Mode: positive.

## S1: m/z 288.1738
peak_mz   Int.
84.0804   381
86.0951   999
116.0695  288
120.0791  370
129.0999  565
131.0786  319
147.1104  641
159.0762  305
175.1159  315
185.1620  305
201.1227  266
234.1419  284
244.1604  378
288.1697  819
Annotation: Mass differences fit 3 H2O to 234.1419. Fragments with one fitting formula: 147.1104 C6H15N2O2+, 116.0695 C5H10NO2+, 86.0951 C5H12N+, 84.0804 C5H10N+. Often a marker: 86.0951 (leucine or isoleucine immonium), 84.0804 (lysine or pipecolate immonium); isomers are possible. Tentative formulas, best first: C13H26N3O2S+ (score 0.14, explains 69%). Elutes at 1.8 min.

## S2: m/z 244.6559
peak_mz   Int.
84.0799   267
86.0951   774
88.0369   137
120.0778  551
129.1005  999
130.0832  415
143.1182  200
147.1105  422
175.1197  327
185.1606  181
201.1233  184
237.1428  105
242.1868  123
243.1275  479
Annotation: No confident match or formula. Elutes at 1.8 min.

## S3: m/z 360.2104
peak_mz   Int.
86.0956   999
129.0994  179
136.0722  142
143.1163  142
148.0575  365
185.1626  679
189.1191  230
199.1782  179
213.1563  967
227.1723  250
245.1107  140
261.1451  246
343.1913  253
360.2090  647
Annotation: Likely formula C16H29N3O6 ([M+H]+, ion C16H30N3O6+). (p = 0.74). Elutes at 1.9 min.
Assigned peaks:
m/z 86.0956 C5H12N+
m/z 129.0994 C6H13N2O+
m/z 143.1163 C7H15N2O+
m/z 148.0575 C5H10NO4+
m/z 185.1626 C10H21N2O+ (C6H9NO5 lost)
m/z 199.1782 C11H23N2O+ (C5H7NO5 lost)
m/z 213.1563 C11H21N2O2+ (C5H9NO4 lost)
m/z 227.1723 C12H23N2O2+ (C4H7NO4 lost)
m/z 245.1107 C10H17N2O5+ (C6H13NO lost)
m/z 360.2090 C16H30N3O6+ (precursor)
Chance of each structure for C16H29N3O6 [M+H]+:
Leu-Val-Glu, CC(C)CC(N)C(=O)NC(C(=O)NC(CCC(=O)O)C(=O)O)C(C)C: 19%
Val-Leu-Glu, CC(C)CC(NC(=O)C(N)C(C)C)C(=O)NC(CCC(=O)O)C(=O)O: 11%
Ile-Val-Glu, CCC(C)C(N)C(=O)NC(C(=O)NC(CCC(=O)O)C(=O)O)C(C)C: 9%
Val-Ile-Glu, CCC(C)C(NC(=O)C(N)C(C)C)C(=O)NC(CCC(=O)O)C(=O)O: 7%
none of these: 54%

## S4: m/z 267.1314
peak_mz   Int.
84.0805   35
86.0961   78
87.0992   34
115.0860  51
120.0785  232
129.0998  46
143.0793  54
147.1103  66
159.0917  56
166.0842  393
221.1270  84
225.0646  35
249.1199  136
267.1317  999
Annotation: [M+H]+ of C13H18N2O4; a weak lead is H-Thr-Phe-OH, CC(O)C(N)C(=O)NC(Cc1ccccc1)C(=O)O or something close to it. Class: Carboxylic acids and derivatives. (p = 0.69). Elutes at 1.9 min.
Assigned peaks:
m/z 84.0805 C5H10N+ (C8H9NO4 lost)
m/z 86.0961 C5H12N+ (C8H7NO4 lost)
m/z 115.0860 C5H11N2O+ (C8H8O3 lost)
m/z 120.0785 C8H10N+ (C5H9NO4 lost)
m/z 129.0998 C6H13N2O+ (C7H6O3 lost)
m/z 143.0793 C6H11N2O2+ (C7H8O2 lost)
m/z 147.1103 C6H15N2O2+ (C7H4O2 lost)
m/z 159.0917 C10H11N2+ (C3H8O4 lost)
m/z 166.0842 C9H12NO2+ (C4H7NO2 lost)
m/z 221.1270 C12H17N2O2+ (CH2O2 lost)
m/z 249.1199 C13H17N2O3+ (H2O lost)
m/z 267.1317 C13H19N2O4+ (precursor)
Chance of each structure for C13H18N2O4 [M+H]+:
H-Thr-Phe-OH, CC(O)C(N)C(=O)NC(Cc1ccccc1)C(=O)O: 28%
none of these: 72%

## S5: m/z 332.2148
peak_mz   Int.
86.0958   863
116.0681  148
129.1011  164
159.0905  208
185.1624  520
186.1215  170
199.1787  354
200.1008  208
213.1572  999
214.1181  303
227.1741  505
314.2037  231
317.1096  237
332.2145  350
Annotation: Likely formula C15H29N3O5 ([M+H]+, ion C15H30N3O5+). Class: Polypeptides. A better scan would help confirm this. (p = 0.89). Elutes at 1.9 min.
Assigned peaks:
m/z 86.0958 C5H12N+
m/z 116.0681 C5H10NO2+
m/z 129.1011 C6H13N2O+
m/z 159.0905 C10H11N2+ (C5H19NO5 lost)
m/z 185.1624 C10H21N2O+ (C5H9NO4 lost)
m/z 186.1215 C8H16N3O2+ (C7H14O3 lost)
m/z 199.1787 C11H23N2O+ (C4H7NO4 lost)
m/z 200.1008 C8H14N3O3+ (C7H16O2 lost)
m/z 213.1572 C11H21N2O2+ (C4H9NO3 lost)
m/z 227.1741 C12H23N2O2+ (C3H7NO3 lost)
m/z 314.2037 C15H28N3O4+ (H2O lost)
m/z 332.2145 C15H30N3O5+ (precursor)
Chance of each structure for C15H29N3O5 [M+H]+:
Ile-Val-Thr, CCC(C)C(N)C(=O)NC(C(=O)NC(C(=O)O)C(C)O)C(C)C: 21%
Leu-Val-Thr, CC(C)CC(N)C(=O)NC(C(=O)NC(C(=O)O)C(C)O)C(C)C: 17%
none of these: 62%

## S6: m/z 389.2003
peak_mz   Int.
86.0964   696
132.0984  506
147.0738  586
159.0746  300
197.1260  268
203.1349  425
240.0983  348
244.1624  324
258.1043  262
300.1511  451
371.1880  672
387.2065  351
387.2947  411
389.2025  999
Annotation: Likely formula C16H28N4O7 ([M+H]+, ion C16H29N4O7+). A better scan would help confirm this. (p = 0.91). Elutes at 1.9 min.
Assigned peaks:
m/z 86.0964 C5H12N+
m/z 147.0738 C5H11N2O3+
m/z 159.0746 C6H11N2O3+
m/z 197.1260 C10H17N2O2+ (C6H12N2O5 lost)
m/z 244.1624 C11H22N3O3+ (C5H7NO4 lost)
m/z 258.1043 C10H16N3O5+ (C6H13NO2 lost)
m/z 300.1511 C13H22N3O5+ (C3H7NO2 lost)
m/z 371.1880 C16H27N4O6+ (H2O lost)
m/z 389.2025 C16H29N4O7+ (precursor)

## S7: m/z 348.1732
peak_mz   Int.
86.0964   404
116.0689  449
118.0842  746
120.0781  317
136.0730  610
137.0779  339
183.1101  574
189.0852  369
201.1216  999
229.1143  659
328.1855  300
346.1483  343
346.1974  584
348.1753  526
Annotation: Likely formula C14H25N3O7 ([M+H]+, ion C14H26N3O7+). (p = 0.89). Elutes at 1.9 min.
Assigned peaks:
m/z 86.0964 C5H12N+
m/z 116.0689 C5H10NO2+
m/z 118.0842 C5H12NO2+
m/z 120.0781 C8H10N+
m/z 136.0730 C8H10NO+
m/z 183.1101 C9H15N2O2+ (C5H11NO5 lost)
m/z 189.0852 C7H13N2O4+ (C7H13NO3 lost)
m/z 201.1216 C9H17N2O3+ (C5H9NO4 lost)
m/z 229.1143 C10H17N2O4+ (C4H9NO3 lost)
m/z 348.1753 C14H26N3O7+ (precursor)

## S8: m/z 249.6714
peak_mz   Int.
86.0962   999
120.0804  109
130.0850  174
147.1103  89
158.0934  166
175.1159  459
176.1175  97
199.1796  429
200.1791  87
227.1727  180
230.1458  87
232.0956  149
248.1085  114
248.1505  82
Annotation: No annotation. Elutes at 1.9 min.

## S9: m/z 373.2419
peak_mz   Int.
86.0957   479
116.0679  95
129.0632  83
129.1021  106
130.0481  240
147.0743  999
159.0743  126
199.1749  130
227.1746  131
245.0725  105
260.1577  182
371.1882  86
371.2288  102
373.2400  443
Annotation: Best ion formula, uncertain: C17H33N4O5+. (p = 0.52). Elutes at 1.9 min.
Assigned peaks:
m/z 86.0957 C5H12N+
m/z 129.0632 C5H9N2O2+
m/z 129.1021 C6H13N2O+
m/z 130.0481 C5H8NO3+
m/z 147.0743 C5H11N2O3+
m/z 159.0743 C6H11N2O3+
m/z 227.1746 C12H23N2O2+ (C5H10N2O3 lost)
m/z 260.1577 C11H22N3O4+ (C6H11NO lost)
m/z 373.2400 C17H33N4O5+ (precursor)
Chance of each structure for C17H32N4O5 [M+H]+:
Ile-Ile-Gln, CCC(C)C(N)C(=O)NC(C(=O)NC(CCC(N)=O)C(=O)O)C(C)CC: 21%
Leu-Ile-Gln, CCC(C)C(NC(=O)C(N)CC(C)C)C(=O)NC(CCC(N)=O)C(=O)O: 8%
Leu-Leu-Gln, CC(C)CC(N)C(=O)NC(CC(C)C)C(=O)NC(CCC(N)=O)C(=O)O: 8%
Ile-Leu-Gln, CCC(C)C(N)C(=O)NC(CC(C)C)C(=O)NC(CCC(N)=O)C(=O)O: 5%
none of these: 58%

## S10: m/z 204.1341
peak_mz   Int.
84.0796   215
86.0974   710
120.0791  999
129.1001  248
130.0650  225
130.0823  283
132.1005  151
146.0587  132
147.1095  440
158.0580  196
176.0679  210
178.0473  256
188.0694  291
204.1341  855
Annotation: Best ion formula, uncertain: C8H18N3O3+. A better scan would help confirm this. Elutes at 2.0 min.

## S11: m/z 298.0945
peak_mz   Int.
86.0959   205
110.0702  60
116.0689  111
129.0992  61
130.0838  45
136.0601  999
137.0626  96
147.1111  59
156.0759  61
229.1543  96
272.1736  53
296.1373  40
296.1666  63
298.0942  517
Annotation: [M+H]+ of C11H15N5O3S; best candidate, uncertain: 5'-methylthioadenosine, CSCC1OC(n2cnc3c(N)ncnc32)C(O)C1O. Class: 5'-deoxyribonucleosides. (p = 0.56). Elutes at 2.0 min.
Assigned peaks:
m/z 86.0959 C5H12N+
m/z 110.0702 C5H8N3+ (C6H8N2O3S lost)
m/z 116.0689 C5H10NO2+ (C6H6N4OS lost)
m/z 136.0601 C5H6N5+ (C6H10O3S lost)
m/z 156.0759 C6H10N3O2+ (C5H6N2OS lost)
m/z 298.0942 C11H16N5O3S+ (precursor)
Chance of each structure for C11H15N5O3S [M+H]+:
5'-methylthioadenosine, CSCC1OC(n2cnc3c(N)ncnc32)C(O)C1O: 56%
CSC1C(O)C(CO)OC1n1cnc2c(N)ncnc21: 6%
CC1(n2cnc3c(N)ncnc32)OC(CO)C(O)C1S: 4%
none of these: 34%

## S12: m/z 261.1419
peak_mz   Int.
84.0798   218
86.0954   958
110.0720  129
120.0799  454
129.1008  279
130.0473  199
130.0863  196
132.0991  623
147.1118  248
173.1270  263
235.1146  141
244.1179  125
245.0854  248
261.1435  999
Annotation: Likely formula C11H20N2O5 ([M+H]+, ion C11H21N2O5+). Class: Carboxylic acids and derivatives. (p = 0.79). Elutes at 2.0 min.
Assigned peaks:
m/z 84.0798 C5H10N+ (C6H11NO5 lost)
m/z 86.0954 C5H12N+ (C6H9NO5 lost)
m/z 120.0799 C8H10N+ (C3H11NO5 lost)
m/z 129.1008 C6H13N2O+ (C5H8O4 lost)
m/z 130.0473 C5H8NO3+ (C6H13NO2 lost)
m/z 130.0863 C6H12NO2+ (C5H9NO3 lost)
m/z 132.0991 C6H14NO2+ (C5H7NO3 lost)
m/z 147.1118 C6H15N2O2+ (C5H6O3 lost)
m/z 173.1270 C8H17N2O2+ (C3H4O3 lost)
m/z 244.1179 C11H18NO5+ (NH3 lost)
m/z 261.1435 C11H21N2O5+ (precursor)
Chance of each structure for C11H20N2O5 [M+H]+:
gamma-Glu-Ile, CCC(C)C(NC(=O)CCC(N)C(=O)O)C(=O)O: 15%
gamma-Glutamylleucine, CC(C)CC(NC(=O)CCC(N)C(=O)O)C(=O)O: 5%
none of these: 80%

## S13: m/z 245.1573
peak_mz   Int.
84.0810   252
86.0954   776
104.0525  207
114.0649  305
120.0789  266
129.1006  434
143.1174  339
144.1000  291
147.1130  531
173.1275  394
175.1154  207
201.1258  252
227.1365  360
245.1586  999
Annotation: Best ion formula, uncertain: C10H21N4O3+. A better scan would help confirm this. (p = 0.73). Elutes at 2.0 min.
Assigned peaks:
m/z 84.0810 C5H10N+ (C5H11N3O3 lost)
m/z 86.0954 C5H12N+ (C5H9N3O3 lost)
m/z 114.0649 C4H8N3O+ (C6H13NO2 lost)
m/z 120.0789 C8H10N+ (C2H11N3O3 lost)
m/z 129.1006 C6H13N2O+ (C4H8N2O2 lost)
m/z 143.1174 C7H15N2O+ (C3H6N2O2 lost)
m/z 144.1000 C7H14NO2+ (C3H7N3O lost)
m/z 147.1130 C6H15N2O2+ (C4H6N2O lost)
m/z 173.1275 C8H17N2O2+ (C2H4N2O lost)
m/z 245.1586 C10H21N4O3+ (precursor)

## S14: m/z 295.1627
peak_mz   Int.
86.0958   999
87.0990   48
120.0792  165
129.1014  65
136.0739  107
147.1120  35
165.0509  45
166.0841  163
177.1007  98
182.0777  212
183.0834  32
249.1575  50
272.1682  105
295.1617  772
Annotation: [M+H]+ of C15H22N2O4; a weak lead is H-Leu-Tyr-OH, CC(C)CC(N)C(=O)NC(Cc1ccc(O)cc1)C(=O)O or something close to it. Class: Carboxylic acids and derivatives. (p = 0.65). Elutes at 2.0 min.
Assigned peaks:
m/z 86.0958 C5H12N+
m/z 120.0792 C8H10N+ (C7H13NO4 lost)
m/z 129.1014 C6H13N2O+ (C9H10O3 lost)
m/z 136.0739 C8H10NO+ (C7H13NO3 lost)
m/z 166.0841 C9H12NO2+ (C6H11NO2 lost)
m/z 177.1007 C10H13N2O+ (C5H10O3 lost)
m/z 182.0777 C9H12NO3+ (C6H11NO lost)
m/z 249.1575 C14H21N2O2+ (CH2O2 lost)
m/z 295.1617 C15H23N2O4+ (precursor)
Chance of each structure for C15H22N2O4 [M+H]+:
H-Leu-Tyr-OH, CC(C)CC(N)C(=O)NC(Cc1ccc(O)cc1)C(=O)O: 65%
Ile-Tyr, CCC(C)C(N)C(=O)NC(Cc1ccc(O)cc1)C(=O)O: 12%
none of these: 23%

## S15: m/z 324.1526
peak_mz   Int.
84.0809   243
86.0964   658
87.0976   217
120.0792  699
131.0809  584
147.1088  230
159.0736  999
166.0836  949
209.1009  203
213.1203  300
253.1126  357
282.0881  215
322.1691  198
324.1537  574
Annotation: [M+H]+ of C15H21N3O5; a weak lead is Ala-Ser-Phe, CC(N)C(=O)NC(CO)C(=O)NC(Cc1ccccc1)C(=O)O or something close to it. (p = 0.68). Elutes at 2.0 min.
Assigned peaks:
m/z 84.0809 C5H10N+
m/z 86.0964 C5H12N+
m/z 120.0792 C8H10N+
m/z 131.0809 C5H11N2O2+ (C10H11NO3 lost)
m/z 159.0736 C6H11N2O3+ (C9H11NO2 lost)
m/z 166.0836 C9H12NO2+ (C6H10N2O3 lost)
m/z 213.1203 C10H17N2O3+ (C5H5NO2 lost)
m/z 324.1537 C15H22N3O5+ (precursor)
Chance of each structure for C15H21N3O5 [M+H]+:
Ala-Ser-Phe, CC(N)C(=O)NC(CO)C(=O)NC(Cc1ccccc1)C(=O)O: 68%
none of these: 32%

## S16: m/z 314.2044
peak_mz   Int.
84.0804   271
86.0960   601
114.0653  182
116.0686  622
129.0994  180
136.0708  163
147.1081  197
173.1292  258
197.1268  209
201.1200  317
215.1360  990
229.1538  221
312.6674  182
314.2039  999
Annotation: Likely formula C15H27N3O4 ([M+H]+, ion C15H28N3O4+). (p = 0.89). Elutes at 2.0 min.
Assigned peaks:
m/z 84.0804 C5H10N+
m/z 86.0960 C5H12N+
m/z 114.0653 C4H8N3O+
m/z 116.0686 C5H10NO2+ (C10H18N2O2 lost)
m/z 136.0708 C3H10N3O3+ (C12H18O lost)
m/z 173.1292 C13H17+ (C2H11N3O4 lost)
m/z 197.1268 C10H17N2O2+ (C5H11NO2 lost)
m/z 201.1200 C9H17N2O3+ (C6H11NO lost)
m/z 215.1360 C10H19N2O3+ (C5H9NO lost)
m/z 229.1538 C11H21N2O3+ (C4H7NO lost)
m/z 314.2039 C15H28N3O4+ (precursor)

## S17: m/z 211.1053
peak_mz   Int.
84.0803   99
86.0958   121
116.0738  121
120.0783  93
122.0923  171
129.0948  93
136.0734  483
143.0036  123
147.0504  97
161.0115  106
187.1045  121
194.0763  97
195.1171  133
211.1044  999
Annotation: Ion formula C10H15N2O3+; adduct and structure open. A better scan would help confirm this. Elutes at 2.0 min.

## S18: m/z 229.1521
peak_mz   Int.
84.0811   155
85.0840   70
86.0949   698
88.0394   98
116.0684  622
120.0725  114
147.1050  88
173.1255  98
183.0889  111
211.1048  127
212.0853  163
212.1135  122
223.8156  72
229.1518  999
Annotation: Best ion formula, uncertain: C11H21N2O3+. Class: Carboxylic acids and derivatives. (p = 0.57). Elutes at 2.0 min.
Assigned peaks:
m/z 84.0811 C5H10N+ (C6H11NO3 lost)
m/z 86.0949 C5H12N+ (C6H9NO3 lost)
m/z 88.0394 C3H6NO2+ (C8H15NO lost)
m/z 116.0684 C5H10NO2+ (C6H11NO lost)
m/z 173.1255 C8H17N2O2+ (C3H4O lost)
m/z 229.1518 C11H21N2O3+ (precursor)

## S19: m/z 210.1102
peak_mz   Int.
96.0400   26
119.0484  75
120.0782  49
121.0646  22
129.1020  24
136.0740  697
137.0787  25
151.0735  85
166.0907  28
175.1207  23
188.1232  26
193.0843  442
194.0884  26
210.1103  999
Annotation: Likely Tyrosine ethyl ester, CCOC(=O)C(N)Cc1ccc(O)cc1 (C11H15NO3, [M+H]+). Class: Carboxylic acids and derivatives. (p = 0.78). Elutes at 2.0 min.
Assigned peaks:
m/z 119.0484 C8H7O+ (C3H9NO2 lost)
m/z 120.0782 C8H10N+ phenylalanine immonium
m/z 136.0740 C8H10NO+ tyrosine immonium
m/z 151.0735 C9H11O2+ (C2H5NO lost)
m/z 193.0843 C11H13O3+ (NH3 lost)
m/z 210.1103 C11H16NO3+ (precursor)
Chance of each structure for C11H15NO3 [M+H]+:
Tyrosine ethyl ester, CCOC(=O)C(N)Cc1ccc(O)cc1: 78%
none of these: 22%

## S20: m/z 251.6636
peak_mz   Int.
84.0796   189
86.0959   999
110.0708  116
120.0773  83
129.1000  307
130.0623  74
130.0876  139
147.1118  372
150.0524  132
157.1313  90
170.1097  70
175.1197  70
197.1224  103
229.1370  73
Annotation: No annotation. Elutes at 2.0 min.

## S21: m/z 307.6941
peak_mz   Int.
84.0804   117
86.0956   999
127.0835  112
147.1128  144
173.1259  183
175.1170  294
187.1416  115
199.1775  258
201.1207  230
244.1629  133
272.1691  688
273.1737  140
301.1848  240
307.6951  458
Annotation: Fragments with one fitting formula: 86.0956 C5H12N+, 84.0804 C5H10N+. Often a marker: 86.0956 (leucine or isoleucine immonium); isomers are possible. Elutes at 2.1 min.

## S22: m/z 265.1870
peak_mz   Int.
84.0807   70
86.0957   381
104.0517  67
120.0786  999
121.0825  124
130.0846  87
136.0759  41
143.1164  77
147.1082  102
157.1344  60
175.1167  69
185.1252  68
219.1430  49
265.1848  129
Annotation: Best ion formula, uncertain: C15H25N2O2+. A better scan would help confirm this. (p = 0.75). Elutes at 2.1 min.
Assigned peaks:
m/z 84.0807 C5H10N+ (C10H15NO2 lost)
m/z 86.0957 C5H12N+ (C10H13NO2 lost)
m/z 120.0786 C8H10N+ (C7H15NO2 lost)
m/z 130.0846 C6H12NO2+ (C9H13N lost)
m/z 136.0759 C8H10NO+ (C7H15NO lost)
m/z 143.1164 C7H15N2O+ (C8H10O lost)
m/z 185.1252 C9H17N2O2+ (C6H8 lost)

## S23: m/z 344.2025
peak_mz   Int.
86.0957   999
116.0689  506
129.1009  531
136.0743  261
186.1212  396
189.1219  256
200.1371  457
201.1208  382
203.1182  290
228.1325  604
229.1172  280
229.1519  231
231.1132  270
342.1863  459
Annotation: Fragments with one fitting formula: 116.0689 C5H10NO2+, 86.0957 C5H12N+. Often a marker: 86.0957 (leucine or isoleucine immonium); isomers are possible. Elutes at 2.1 min.

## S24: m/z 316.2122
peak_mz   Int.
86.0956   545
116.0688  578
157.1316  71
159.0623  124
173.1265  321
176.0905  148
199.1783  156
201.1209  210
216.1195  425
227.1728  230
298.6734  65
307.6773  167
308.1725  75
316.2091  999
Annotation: Best ion formula, uncertain: C16H30NO5+. A better scan would help confirm this. (p = 0.72). Elutes at 2.1 min.
Assigned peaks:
m/z 86.0956 C5H12N+
m/z 116.0688 C5H10NO2+
m/z 159.0623 C7H11O4+ (C9H19NO lost)
m/z 176.0905 C7H14NO4+ (C9H16O lost)
m/z 216.1195 C10H18NO4+ (C6H12O lost)
m/z 316.2091 C16H30NO5+ (precursor)
Chance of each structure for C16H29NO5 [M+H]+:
COC(=O)CCC(=O)OCCN1C(C)(C)CC(O)CC1(C)C: 28%
C=C(CC(=O)OC)OOCCN1C(C)(C)CC(O)CC1(C)C: 6%
none of these: 66%

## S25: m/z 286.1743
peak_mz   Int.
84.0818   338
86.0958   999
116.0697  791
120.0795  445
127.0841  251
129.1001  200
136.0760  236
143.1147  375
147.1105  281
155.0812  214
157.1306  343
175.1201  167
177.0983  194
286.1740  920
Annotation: Likely formula C13H23N3O4 ([M+H]+, ion C13H24N3O4+). Class: Carboxylic acids and derivatives. (p = 0.83). Elutes at 2.1 min.
Assigned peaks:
m/z 86.0958 C5H12N+
m/z 116.0697 C5H10NO2+ (C8H14N2O2 lost)
m/z 120.0795 C8H10N+ (C5H14N2O4 lost)
m/z 127.0841 C6H11N2O+ (C7H13NO3 lost)
m/z 129.1001 C6H13N2O+ (C7H11NO3 lost)
m/z 136.0760 C8H10NO+ (C5H14N2O3 lost)
m/z 147.1105 C6H15N2O2+ (C7H9NO2 lost)
m/z 155.0812 C7H11N2O2+ (C6H13NO2 lost)
m/z 157.1306 C8H17N2O+ (C5H7NO3 lost)
m/z 175.1201 C11H15N2+ (C2H9NO4 lost)
m/z 286.1740 C13H24N3O4+ (precursor)
Chance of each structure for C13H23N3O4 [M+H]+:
CC(C)CC(N)C(=O)NCC(=O)N1CCCC1C(=O)O: 31%
Ile-Gly-Pro, CCC(C)C(N)C(=O)NCC(=O)N1CCCC1C(=O)O: 11%
Gly-Leu-Pro, CC(C)CC(NC(=O)CN)C(=O)N1CCCC1C(=O)O: 10%
Gly-Ile-Pro, CCC(C)C(NC(=O)CN)C(=O)N1CCCC1C(=O)O: 9%
none of these: 39%

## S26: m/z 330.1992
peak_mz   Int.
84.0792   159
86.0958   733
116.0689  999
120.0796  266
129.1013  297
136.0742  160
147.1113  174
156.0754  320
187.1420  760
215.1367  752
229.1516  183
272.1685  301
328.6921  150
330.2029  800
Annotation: Best ion formula, uncertain: C15H28N3O5+. Class: Carboxylic acids and derivatives. (p = 0.80). Elutes at 2.1 min.
Assigned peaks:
m/z 84.0792 C5H10N+
m/z 86.0958 C5H12N+
m/z 116.0689 C5H10NO2+
m/z 120.0796 C8H10N+
m/z 129.1013 C6H13N2O+
m/z 136.0742 C8H10NO+ (C7H18N2O4 lost)
m/z 147.1113 C6H15N2O2+ (C9H13NO3 lost)
m/z 156.0754 C6H10N3O2+ (C9H18O3 lost)
m/z 187.1420 C9H19N2O2+ (C6H9NO3 lost)
m/z 215.1367 C10H19N2O3+ (C5H9NO2 lost)
m/z 229.1516 C11H21N2O3+ (C4H7NO2 lost)
m/z 330.2029 C15H28N3O5+ (precursor)
Chance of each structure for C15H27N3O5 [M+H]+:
Thr-Ile-Pro, CCC(C)C(NC(=O)C(N)C(C)O)C(=O)N1CCCC1C(=O)O: 14%
Thr-Leu-Pro, CC(C)CC(NC(=O)C(N)C(C)O)C(=O)N1CCCC1C(=O)O: 13%
Ile-Thr-Pro, CCC(C)C(N)C(=O)NC(C(=O)N1CCCC1C(=O)O)C(C)O: 10%
Leu-Thr-Pro, CC(C)CC(N)C(=O)NC(C(=O)N1CCCC1C(=O)O)C(C)O: 8%
none of these: 55%

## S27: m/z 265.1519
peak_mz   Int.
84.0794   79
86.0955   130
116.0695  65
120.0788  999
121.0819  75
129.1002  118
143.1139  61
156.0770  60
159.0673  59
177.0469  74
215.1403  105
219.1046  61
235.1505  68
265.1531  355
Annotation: Likely formula C14H20N2O3 ([M+H]+, ion C14H21N2O3+). Class: Carboxylic acids and derivatives. (p = 0.83). Elutes at 2.1 min.
Assigned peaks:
m/z 84.0794 C5H10N+ (C9H11NO3 lost)
m/z 86.0955 C5H12N+ (C9H9NO3 lost)
m/z 116.0695 C5H10NO2+ (C9H11NO lost)
m/z 120.0788 C8H10N+ (C6H11NO3 lost)
m/z 129.1002 C6H13N2O+ (C8H8O2 lost)
m/z 265.1531 C14H21N2O3+ (precursor)

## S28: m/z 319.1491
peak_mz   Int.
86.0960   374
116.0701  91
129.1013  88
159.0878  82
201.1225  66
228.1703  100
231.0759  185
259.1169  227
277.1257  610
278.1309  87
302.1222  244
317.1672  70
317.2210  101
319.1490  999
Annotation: Best ion formula, uncertain: C14H19N6O3+. A better scan would help confirm this. (p = 0.74). Elutes at 2.1 min.
Assigned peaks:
m/z 86.0960 C5H12N+
m/z 116.0701 C5H10NO2+
m/z 129.1013 C6H13N2O+ (C8H6N4O2 lost)
m/z 231.0759 C12H11N2O3+ (C2H8N4 lost)
m/z 259.1169 C13H15N4O2+ (CH4N2O lost)
m/z 277.1257 C13H17N4O3+ (CH2N2 lost)
m/z 302.1222 C14H16N5O3+ (NH3 lost)
m/z 319.1490 C14H19N6O3+ (precursor)

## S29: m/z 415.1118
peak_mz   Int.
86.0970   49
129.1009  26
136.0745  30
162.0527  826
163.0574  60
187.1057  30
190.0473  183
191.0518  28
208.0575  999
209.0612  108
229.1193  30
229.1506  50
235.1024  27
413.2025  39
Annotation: Best ion formula, uncertain: C20H19N2O8+. (p = 0.71). Elutes at 2.1 min.
Assigned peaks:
m/z 162.0527 C9H8NO2+
m/z 190.0473 C10H8NO3+
m/z 208.0575 C10H10NO4+

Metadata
Sample origin: Mus musculus
Instrument: maXis
Study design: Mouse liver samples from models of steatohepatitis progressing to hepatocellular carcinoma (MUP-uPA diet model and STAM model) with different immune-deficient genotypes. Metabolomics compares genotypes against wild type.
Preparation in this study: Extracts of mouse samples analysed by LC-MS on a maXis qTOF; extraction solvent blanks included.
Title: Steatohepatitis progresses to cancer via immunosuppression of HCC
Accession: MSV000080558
